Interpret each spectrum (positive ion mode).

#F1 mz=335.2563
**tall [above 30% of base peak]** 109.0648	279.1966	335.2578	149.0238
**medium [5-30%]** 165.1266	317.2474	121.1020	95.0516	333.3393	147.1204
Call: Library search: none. Formula: undetermined. Small ions: 109.0648 C7H9O+. Retention time: 390 s.

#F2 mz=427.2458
**tall [above 30% of base peak]** 367.2254 [C22H32NaO3+ (loss of C2H4O2)]	307.2014	149.0218 [C6H6NaO3+]
**medium [5-30%]** 368.2296	98.9865	157.1005 [C12H13+]	359.1420	155.0059	171.1158	191.1405 [C11H20NaO+]
Call: Ion formula probably C24H36NaO5+. Retention time: 381 s.

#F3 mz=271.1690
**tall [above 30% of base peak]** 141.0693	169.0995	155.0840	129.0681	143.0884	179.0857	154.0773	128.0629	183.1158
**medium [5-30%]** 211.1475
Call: Ion formula C18H23O2+; adduct and structure open. This scan alone may not settle the call. Retention time: 381 s.

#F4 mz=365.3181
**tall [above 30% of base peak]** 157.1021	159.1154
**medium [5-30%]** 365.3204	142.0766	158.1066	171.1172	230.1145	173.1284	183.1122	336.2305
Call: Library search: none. Formula: undetermined. Small ions: 173.1284 C8H17N2O2+. Retention time: 429 s.

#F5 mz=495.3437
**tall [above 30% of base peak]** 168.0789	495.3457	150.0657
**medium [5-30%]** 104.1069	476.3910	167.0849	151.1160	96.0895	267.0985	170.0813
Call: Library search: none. Formula: undetermined. Small ions: 170.0813 C8H12NO3+, 150.0657 C7H8N3O+, 104.1069 C5H14NO+. Retention time: 406 s.

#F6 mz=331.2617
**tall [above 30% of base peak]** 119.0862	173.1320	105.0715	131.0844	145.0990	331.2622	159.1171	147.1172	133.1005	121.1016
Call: Ion formula C22H35O2+; adduct and structure open. Retention time: 454 s.

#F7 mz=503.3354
**tall [above 30% of base peak]** 407.2885	377.2834 [C27H37O+]	408.2965	159.0807 [C11H11O+]	283.1703	379.2998 [C27H39O+]	425.3027 [C26H42NaO3+ (loss of C2H6O3)]
**medium [5-30%]** 161.0951	281.1505	253.1558 [C16H22NaO+]
Call: Ion formula probably C28H48NaO6+. This scan alone may not settle the call. Retention time: 352 s.

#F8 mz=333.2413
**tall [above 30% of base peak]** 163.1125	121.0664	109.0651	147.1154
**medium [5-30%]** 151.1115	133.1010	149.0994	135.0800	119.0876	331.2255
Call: Ion formula probably C21H33O3+. This scan alone may not settle the call. Retention time: 422 s.

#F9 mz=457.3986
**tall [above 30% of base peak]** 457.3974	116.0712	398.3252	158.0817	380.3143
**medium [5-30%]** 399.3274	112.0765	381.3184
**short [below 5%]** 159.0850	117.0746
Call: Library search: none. Formula: undetermined. Losses from the precursor: C3H9N to 398.3252. Small ions: 158.0817 C7H12NO3+, 116.0712 C5H10NO2+. Retention time: 357 s.

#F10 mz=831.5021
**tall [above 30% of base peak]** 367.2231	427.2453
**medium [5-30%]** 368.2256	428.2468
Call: Ion formula C48H72NaO10+; adduct and structure open. Retention time: 379 s.

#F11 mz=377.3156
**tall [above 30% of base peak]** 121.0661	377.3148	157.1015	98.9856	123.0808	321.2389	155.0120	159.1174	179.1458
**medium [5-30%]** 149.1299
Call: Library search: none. Formula: undetermined. Small ions: 159.1174 C12H15+, 157.1015 C12H13+, 123.0808 C8H11O+. Retention time: 430 s.

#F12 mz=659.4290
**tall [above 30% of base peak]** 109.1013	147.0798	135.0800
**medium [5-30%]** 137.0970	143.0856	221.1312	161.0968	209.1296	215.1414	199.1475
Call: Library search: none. Formula: undetermined. Small ions: 143.0856 C11H11+, 109.1013 C8H13+. Retention time: 443 s.

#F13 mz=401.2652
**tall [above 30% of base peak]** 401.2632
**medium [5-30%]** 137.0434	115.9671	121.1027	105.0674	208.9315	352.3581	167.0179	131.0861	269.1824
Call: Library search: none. Formula: undetermined. Small ions: 131.0861 C10H11+. Retention time: 418 s.

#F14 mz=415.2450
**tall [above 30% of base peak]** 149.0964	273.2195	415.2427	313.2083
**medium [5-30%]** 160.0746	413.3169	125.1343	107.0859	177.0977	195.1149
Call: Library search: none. Formula: undetermined. Small ions: 149.0964 C10H13O+, 107.0859 C8H11+. Retention time: 445 s.

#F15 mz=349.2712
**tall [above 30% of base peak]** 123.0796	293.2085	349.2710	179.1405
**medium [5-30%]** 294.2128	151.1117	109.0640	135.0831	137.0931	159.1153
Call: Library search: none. Formula: undetermined. Losses from the precursor: C4H8 to 293.2085. Retention time: 448 s.

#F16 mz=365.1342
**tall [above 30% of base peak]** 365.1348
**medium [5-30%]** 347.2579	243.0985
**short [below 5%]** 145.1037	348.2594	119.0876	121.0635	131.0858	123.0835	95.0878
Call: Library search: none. Formula: undetermined. Small ions: 131.0858 C10H11+. Retention time: 375 s.

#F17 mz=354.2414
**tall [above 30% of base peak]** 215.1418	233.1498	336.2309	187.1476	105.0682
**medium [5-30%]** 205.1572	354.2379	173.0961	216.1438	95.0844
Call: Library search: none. Formula: undetermined. Losses from the precursor: H2O to 336.2309. Retention time: 427 s.

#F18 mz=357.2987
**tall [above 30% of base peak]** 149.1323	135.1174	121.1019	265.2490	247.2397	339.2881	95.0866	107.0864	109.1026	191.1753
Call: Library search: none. Formula: undetermined. Losses from the precursor: H2O to 339.2881. Small ions: 149.1323 C11H17+, 135.1174 C10H15+, 121.1019 C9H13+. Retention time: 444 s.

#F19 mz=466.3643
**tall [above 30% of base peak]** 168.0784 [C5H15NO3P+]
**medium [5-30%]** 466.3636 [C24H53NO5P+ precursor]	150.0677	448.3526
**short [below 5%]** 169.0820
Call: Ion formula probably C24H53NO5P+. Retention time: 369 s.

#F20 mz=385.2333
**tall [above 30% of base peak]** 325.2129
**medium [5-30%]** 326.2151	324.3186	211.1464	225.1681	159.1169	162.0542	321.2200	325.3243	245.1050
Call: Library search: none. Formula: undetermined. Losses from the precursor: C2H4O2 to 325.2129. Small ions: 159.1169 C12H15+. Retention time: 401 s.

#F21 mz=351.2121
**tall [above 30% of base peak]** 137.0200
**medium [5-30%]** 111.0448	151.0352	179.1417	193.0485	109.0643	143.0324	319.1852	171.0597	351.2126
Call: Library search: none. Formula: undetermined. Losses from the precursor: CH4O to 319.1852. Retention time: 440 s.

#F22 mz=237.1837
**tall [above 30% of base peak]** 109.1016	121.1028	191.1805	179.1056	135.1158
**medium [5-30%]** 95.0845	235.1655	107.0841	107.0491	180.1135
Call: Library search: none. Formula: undetermined. Small ions: 109.1016 C8H13+, 107.0491 C7H7O+. Retention time: 363 s.

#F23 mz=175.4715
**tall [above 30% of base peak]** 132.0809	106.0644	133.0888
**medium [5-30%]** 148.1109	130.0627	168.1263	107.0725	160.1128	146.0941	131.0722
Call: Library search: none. Formula: undetermined. Retention time: 362 s.

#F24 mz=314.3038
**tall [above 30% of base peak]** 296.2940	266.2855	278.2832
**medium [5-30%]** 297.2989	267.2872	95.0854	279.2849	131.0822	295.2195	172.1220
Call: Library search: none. Formula: undetermined. Losses from the precursor: H2O to 296.2940, 2 H2O to 278.2832. Small ions: 95.0854 C7H11+. Retention time: 355 s.

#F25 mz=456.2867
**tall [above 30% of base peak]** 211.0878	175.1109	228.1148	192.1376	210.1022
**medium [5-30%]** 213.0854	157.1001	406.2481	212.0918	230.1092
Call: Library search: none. Formula: undetermined. Retention time: 400 s.

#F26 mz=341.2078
**tall [above 30% of base peak]** 137.0574 [C6H10NaO2+]	341.2049
**medium [5-30%]** 277.1836	121.1044	138.0629	151.0740 [C7H12NaO2+]	105.0706 [C8H9+]	133.0993	189.1227	135.0860
Call: Ion formula probably C20H30NaO3+. This scan alone may not settle the call. Retention time: 388 s.

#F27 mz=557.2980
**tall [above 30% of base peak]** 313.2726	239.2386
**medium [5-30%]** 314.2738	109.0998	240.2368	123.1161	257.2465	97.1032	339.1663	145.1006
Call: Ion formula probably C25H49O11S+. This scan alone may not settle the call. Retention time: 357 s.

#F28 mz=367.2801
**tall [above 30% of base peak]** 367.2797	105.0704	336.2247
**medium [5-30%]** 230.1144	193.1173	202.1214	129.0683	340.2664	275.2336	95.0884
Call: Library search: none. Formula: undetermined. Small ions: 105.0704 C8H9+. Retention time: 417 s.

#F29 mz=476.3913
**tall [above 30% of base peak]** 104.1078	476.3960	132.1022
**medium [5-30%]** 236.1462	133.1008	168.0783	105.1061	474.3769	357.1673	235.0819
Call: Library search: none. Formula: undetermined. Small ions: 133.1008 C10H13+, 132.1022 C6H14NO2+. Retention time: 388 s.

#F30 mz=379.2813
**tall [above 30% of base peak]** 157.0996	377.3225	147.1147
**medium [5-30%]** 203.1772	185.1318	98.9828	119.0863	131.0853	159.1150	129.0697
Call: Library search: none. Formula: undetermined. Small ions: 131.0853 C10H11+, 129.0697 C10H9+, 119.0863 C9H11+. Retention time: 415 s.

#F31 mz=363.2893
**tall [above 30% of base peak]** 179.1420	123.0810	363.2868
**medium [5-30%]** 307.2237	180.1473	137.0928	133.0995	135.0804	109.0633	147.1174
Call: Ion formula probably C23H39O3+. This scan alone may not settle the call. Retention time: 449 s.

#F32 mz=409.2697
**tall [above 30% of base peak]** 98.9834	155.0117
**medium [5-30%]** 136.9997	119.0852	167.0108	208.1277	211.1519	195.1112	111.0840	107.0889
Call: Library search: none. Formula: undetermined. Small ions: 119.0852 C9H11+. Retention time: 396 s.

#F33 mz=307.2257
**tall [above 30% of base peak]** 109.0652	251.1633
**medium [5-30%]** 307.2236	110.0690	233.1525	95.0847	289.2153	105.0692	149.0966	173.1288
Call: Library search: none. Formula: undetermined. Losses from the precursor: C4H8 to 251.1633. Small ions: 149.0966 C10H13O+, 109.0652 C7H9O+. Retention time: 406 s.

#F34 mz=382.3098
**tall [above 30% of base peak]** 105.0706 [C8H9+]
**medium [5-30%]** 122.0956 [C8H12N+]	106.0713	109.1006 [C8H13+]
**short [below 5%]** 135.1159	103.0544 [C8H7+]	107.0839	161.1313
Call: Tentatively the lipid FA 18:3 amide of phenethylamine (C26H39NO, [M+H]+). Retention time: 449 s.

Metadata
Organism listed for the study: Coral
Mass spectrometer: Q Exactive
Dataset: Coral Organelles
